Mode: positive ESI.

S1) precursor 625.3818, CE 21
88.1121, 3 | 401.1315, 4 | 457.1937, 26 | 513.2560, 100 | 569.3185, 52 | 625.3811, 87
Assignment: Mass differences fit C4H8 to 569.3185. Formula candidates: C29H58N2O10P+, score 0.19. Retention 6.3 min.

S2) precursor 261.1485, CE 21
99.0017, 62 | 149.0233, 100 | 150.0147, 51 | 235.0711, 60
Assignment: Tentative composition C16H21O3+. Retention 6.3 min.

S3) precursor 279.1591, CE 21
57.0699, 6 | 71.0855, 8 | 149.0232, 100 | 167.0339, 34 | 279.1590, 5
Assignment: Tentatively MEHP, CCCCC(CC)COC(=O)c1ccccc1C(=O)O (C16H22O4, [M+H]+). Likely class: Benzene and substituted derivatives. Retention 6.3 min.
Ranked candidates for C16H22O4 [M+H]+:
  MEHP, CCCCC(CC)COC(=O)c1ccccc1C(=O)O: 67%
  Octyl hydrogen phthalate, CCCCCCCCOC(=O)c1ccccc1C(=O)O: 4%
  other: 29%
Annotated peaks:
  279.1590: precursor
  167.0339: C8H7O4+
  149.0232: C8H5O3+
  71.0855: C5H11+
  57.0699: C4H9+

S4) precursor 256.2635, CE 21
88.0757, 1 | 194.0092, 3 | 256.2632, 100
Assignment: Composition C16H34NO+; not identified further. This scan alone may not settle the call. Retention 6.3 min.

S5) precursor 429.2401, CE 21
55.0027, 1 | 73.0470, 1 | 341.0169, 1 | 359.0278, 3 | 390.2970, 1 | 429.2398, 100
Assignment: Reads as siloxane background ion. This scan alone may not settle the call. Retention 6.3 min.

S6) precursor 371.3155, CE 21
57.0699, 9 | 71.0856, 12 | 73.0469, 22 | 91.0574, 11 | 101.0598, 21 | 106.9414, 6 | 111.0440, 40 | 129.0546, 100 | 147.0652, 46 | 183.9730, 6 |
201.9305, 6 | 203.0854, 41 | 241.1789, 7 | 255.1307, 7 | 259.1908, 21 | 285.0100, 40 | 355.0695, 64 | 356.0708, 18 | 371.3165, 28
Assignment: Tentatively Di(2-ethylhexyl) adipate, CCCCC(CC)COC(=O)CCCCC(=O)OCC(CC)CCCC (C22H42O4, [M+H]+). Likely class: Fatty Acyls. Retention 6.3 min.
Ranked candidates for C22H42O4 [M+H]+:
  Di(2-ethylhexyl) adipate, CCCCC(CC)COC(=O)CCCCC(=O)OCC(CC)CCCC: 69%
  Dioctyl adipate, CCCCCCCCOC(=O)CCCCC(=O)OCCCCCCCC: 7%
  other: 24%
Annotated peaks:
  371.3165: precursor
  259.1908: C14H27O4+
  241.1789: C14H25O3+
  147.0652: C6H11O4+
  129.0546: C6H9O3+
  111.0440: C6H7O2+
  101.0598: C5H9O2+
  71.0856: C5H11+
  57.0699: C4H9+

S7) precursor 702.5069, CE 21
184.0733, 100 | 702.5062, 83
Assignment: [M+H]+ of PC 30:2, C38H72NO8P. This scan alone may not settle the call. Retention 6.3 min.
Annotated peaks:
  702.5062: precursor
  184.0733: C5H15NO4P+

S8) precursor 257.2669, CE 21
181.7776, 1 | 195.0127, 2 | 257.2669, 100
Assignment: Tentative composition C16H34NO+. What was isolated is the M+1 isotope of that ion. Retention 6.3 min.

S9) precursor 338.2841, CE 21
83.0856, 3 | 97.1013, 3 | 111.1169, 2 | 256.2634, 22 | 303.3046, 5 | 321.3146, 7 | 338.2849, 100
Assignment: Unassigned. The spectrum may be mixed. Retention 6.3 min.

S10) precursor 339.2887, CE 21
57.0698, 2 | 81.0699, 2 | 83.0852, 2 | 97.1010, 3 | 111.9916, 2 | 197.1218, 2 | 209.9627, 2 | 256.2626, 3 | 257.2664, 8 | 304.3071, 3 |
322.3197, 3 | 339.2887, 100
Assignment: Composition C21H39O3+; not identified further. This scan alone may not settle the call. The spectrum may be mixed. Retention 6.3 min.

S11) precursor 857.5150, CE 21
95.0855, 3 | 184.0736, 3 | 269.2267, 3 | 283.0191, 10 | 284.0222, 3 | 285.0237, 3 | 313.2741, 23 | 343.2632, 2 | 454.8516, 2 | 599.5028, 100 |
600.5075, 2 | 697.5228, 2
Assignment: C43H79NaO13P+; most likely C43H79O13P as [M+Na]+. No structure assigned. Likely class: Glycerophospholipids. This scan alone may not settle the call. Retention 6.4 min.
Annotated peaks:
  599.5028: C39H67O4+
  313.2741: C19H37O3+
  283.0191: C6H13NaO9P+

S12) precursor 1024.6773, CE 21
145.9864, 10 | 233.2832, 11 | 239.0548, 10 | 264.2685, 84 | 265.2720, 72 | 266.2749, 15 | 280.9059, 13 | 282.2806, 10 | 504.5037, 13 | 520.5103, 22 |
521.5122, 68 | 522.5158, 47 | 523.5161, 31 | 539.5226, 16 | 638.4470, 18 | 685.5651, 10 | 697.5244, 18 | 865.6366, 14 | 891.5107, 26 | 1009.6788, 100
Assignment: Composition C52H98NO18+; not identified further. Some main peaks are unassigned, so the spectrum may be mixed. Retention 6.4 min.

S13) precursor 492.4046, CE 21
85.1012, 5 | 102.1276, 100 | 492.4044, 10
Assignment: Tentatively CCCCCCNC(=O)CCC(C)C1CCC2C3C(O)CC4CC(O)CCC4(C)C3CC(O)C12C (C30H53NO4, [M+H]+). Retention 6.4 min.
Ranked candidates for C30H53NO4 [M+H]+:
  CCCCCCNC(=O)CCC(C)C1CCC2C3C(O)CC4CC(O)CCC4(C)C3CC(O)C12C: 51%
  CCCCCCNC(=O)CCC(C)C1CCC2C3C(O)C(O)C4CC(O)CCC4(C)C3CCC12C (in silico): 4%
  other: 45%
Annotated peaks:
  492.4044: precursor
  102.1276: C6H16N+
  85.1012: C6H13+

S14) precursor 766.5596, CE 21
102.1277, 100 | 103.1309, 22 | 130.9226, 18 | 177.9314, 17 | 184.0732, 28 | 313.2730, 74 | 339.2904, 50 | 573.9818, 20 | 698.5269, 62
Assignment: Tentative composition C40H81NO10P+. Likely class: Glycerophospholipids. Another ion of the same compound would help confirm this. Retention 6.4 min.
Annotated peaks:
  313.2730: C19H37O3+
  184.0732: C5H15NO4P+

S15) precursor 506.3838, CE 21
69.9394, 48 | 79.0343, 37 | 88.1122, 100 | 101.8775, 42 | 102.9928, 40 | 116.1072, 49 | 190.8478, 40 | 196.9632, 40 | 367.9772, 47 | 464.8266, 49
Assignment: Composition C30H52NO5+; not identified further. This scan alone may not settle the call. Some main peaks are unassigned, so the spectrum may be mixed. Retention 6.4 min.

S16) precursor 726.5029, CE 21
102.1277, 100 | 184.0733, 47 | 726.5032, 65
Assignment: [M+Na]+ of PC 30:1, C38H74NO8P. This scan alone may not settle the call. Retention 6.4 min.
Annotated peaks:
  726.5032: precursor
  102.1277: C6H16N+

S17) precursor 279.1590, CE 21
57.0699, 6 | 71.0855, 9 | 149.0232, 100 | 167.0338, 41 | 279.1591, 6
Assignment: Tentatively MEHP, CCCCC(CC)COC(=O)c1ccccc1C(=O)O (C16H22O4, [M+H]+). Likely class: Benzene and substituted derivatives. Retention 6.4 min.
Ranked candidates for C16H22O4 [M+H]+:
  MEHP, CCCCC(CC)COC(=O)c1ccccc1C(=O)O: 67%
  Octyl hydrogen phthalate, CCCCCCCCOC(=O)c1ccccc1C(=O)O: 4%
  other: 29%
Annotated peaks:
  279.1591: precursor
  167.0338: C8H7O4+
  149.0232: C8H5O3+
  71.0855: C5H11+
  57.0699: C4H9+

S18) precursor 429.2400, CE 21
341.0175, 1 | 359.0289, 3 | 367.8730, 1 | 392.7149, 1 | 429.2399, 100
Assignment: Reads as siloxane background ion. This scan alone may not settle the call. Retention 6.4 min.

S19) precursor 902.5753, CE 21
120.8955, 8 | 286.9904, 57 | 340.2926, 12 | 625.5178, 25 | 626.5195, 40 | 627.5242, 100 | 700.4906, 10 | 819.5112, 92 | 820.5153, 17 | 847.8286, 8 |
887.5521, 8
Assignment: Composition C47H85NO13P+; not identified further. Another ion of the same compound would help confirm this. Retention 6.4 min.

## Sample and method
Source: Homo sapiens; human cytomegalovirus
MS platform: Thermo Orbitrap Exploris 240
Run details: dose: 100 ug/mL; time: 72 hours post infection; strain: primary human foreskin fibroblasts (HFF); treatment: HCMV infection with phosphonoacetic acid; material: cultured primary fibroblast cells; method: positive mode, reversed phase C18
Project: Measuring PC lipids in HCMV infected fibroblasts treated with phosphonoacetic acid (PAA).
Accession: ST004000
